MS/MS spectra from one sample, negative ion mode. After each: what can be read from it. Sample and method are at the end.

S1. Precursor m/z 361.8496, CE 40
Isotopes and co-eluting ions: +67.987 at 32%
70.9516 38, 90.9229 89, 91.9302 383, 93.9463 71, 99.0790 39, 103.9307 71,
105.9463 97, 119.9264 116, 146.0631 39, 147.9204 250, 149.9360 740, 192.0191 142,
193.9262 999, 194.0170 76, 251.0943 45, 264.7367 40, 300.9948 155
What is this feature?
Reads as inorganic or metal-containing ion. RT 1.2 min.

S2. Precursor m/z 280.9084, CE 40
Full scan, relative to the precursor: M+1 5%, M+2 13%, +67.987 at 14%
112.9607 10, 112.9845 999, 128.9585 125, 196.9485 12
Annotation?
Reads as salt cluster ion (C4H2O6F3K2-). RT 1.2 min.

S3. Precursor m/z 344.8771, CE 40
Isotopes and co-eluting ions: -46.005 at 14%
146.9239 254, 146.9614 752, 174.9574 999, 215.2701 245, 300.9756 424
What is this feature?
Reads as inorganic or metal-containing ion. RT 1.2 min.

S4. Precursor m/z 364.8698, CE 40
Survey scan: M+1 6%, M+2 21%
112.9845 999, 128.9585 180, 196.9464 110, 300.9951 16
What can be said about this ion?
Reads as inorganic or metal-containing ion. This scan alone may not settle the call. RT 1.2 min.

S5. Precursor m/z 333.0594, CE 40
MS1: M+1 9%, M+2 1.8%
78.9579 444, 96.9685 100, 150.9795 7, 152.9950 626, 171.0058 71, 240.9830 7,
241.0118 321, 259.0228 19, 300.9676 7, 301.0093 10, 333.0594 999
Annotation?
Precursor loses C6H10O5 to 171.0058, C6H12O6 to 152.9950. Tentative formulas, best first: C10H14N4O7P- (score 0.14, explains 97%). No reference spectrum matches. RT 1.2 min.

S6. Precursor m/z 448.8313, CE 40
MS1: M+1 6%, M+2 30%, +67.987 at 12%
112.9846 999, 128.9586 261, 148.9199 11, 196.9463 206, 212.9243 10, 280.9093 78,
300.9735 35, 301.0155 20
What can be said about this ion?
Reads as inorganic or metal-containing ion. RT 1.2 min.

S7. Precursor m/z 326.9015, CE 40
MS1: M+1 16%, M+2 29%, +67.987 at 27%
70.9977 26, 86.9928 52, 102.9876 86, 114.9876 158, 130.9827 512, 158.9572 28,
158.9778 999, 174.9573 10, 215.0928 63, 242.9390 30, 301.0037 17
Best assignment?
Reads as inorganic or metal-containing ion. RT 1.2 min.

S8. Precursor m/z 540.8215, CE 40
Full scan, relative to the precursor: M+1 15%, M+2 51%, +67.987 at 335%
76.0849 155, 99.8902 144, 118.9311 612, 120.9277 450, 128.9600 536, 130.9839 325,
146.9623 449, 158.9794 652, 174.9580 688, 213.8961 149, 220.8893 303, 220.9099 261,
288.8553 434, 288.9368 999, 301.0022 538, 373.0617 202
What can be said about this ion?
Reads as inorganic or metal-containing ion. RT 1.2 min.

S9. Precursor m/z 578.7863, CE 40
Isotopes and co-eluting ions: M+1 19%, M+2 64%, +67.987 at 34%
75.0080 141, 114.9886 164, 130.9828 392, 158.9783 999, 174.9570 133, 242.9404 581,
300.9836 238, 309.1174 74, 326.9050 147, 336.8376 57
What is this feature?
Reads as inorganic or metal-containing ion. RT 1.2 min.

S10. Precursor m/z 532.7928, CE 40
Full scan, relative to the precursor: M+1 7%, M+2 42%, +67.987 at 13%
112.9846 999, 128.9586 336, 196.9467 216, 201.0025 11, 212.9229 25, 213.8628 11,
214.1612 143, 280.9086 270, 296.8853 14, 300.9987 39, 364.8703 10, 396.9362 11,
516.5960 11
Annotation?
Reads as inorganic or metal-containing ion. RT 1.2 min.

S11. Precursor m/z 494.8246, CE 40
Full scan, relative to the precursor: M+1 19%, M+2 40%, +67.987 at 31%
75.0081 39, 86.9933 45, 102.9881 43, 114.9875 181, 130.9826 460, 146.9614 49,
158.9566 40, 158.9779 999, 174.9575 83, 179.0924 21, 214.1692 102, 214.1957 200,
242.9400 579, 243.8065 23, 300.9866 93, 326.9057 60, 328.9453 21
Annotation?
Reads as inorganic or metal-containing ion. RT 1.2 min.

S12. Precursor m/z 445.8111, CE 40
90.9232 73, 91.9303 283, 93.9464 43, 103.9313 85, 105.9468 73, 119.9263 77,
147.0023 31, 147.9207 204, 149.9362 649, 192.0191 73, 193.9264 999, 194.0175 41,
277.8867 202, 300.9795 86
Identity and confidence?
Reads as inorganic or metal-containing ion. RT 1.2 min.

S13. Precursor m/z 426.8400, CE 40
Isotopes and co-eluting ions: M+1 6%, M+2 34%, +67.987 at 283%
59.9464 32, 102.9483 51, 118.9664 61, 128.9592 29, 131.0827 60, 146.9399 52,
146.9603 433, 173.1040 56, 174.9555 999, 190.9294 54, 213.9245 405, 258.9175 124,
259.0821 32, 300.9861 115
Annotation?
Reads as inorganic or metal-containing ion. RT 1.2 min.

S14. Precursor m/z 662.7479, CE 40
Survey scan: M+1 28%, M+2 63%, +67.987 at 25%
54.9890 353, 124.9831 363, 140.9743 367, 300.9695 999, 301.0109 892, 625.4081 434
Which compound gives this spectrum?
Reads as inorganic or metal-containing ion. This scan alone may not settle the call. RT 1.2 min.

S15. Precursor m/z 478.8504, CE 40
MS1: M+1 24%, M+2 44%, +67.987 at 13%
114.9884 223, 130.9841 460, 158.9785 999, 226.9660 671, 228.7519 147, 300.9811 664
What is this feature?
Reads as inorganic or metal-containing ion. RT 1.2 min.

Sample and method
Organism or sample type: Triticum aestivum
Instrument: Thermo Q Exactive HF-X Orbitrap
Study design: Two high-quality wheat cultivars with different processing quality were compared by untargeted metabolomics of mature grains. The design compares cultivar ZM7698 with ZM22 (the control), with six replicates each, in positive and negative ionisation modes.
Strain: Zhengmai 7698
Material: grain
Extract: 80% methanol
Method: negative polarity, C18
Sample: chromatography: Reversed phase; Thermo Hypersil GOLD C18 (100 x 2.1mm, 1.9um)
Dataset: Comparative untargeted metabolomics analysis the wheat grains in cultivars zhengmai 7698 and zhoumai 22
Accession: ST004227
